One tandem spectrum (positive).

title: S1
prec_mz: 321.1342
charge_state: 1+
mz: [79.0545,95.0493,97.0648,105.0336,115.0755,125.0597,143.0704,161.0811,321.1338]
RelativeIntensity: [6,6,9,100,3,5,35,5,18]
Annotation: Candidate ion formulas, none certain: C17H21O6+ (96% of fragment height). The first would be C17H20O6 as [M+H]+. Under C17H21O6+: fragment formulas: 161.0811 C7H13O4+, 143.0704 C7H11O3+, 125.0597 C7H9O2+, 105.0336 C7H5O+, 97.0648 C6H9O+, 95.0493 C6H7O+, 79.0545 C6H7+. Elutes at 4.0 min.

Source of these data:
Study organism: Homo sapiens
MS platform: Q Exactive
Sample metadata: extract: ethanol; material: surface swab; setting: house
Study: Homechem LCMS data
Accession: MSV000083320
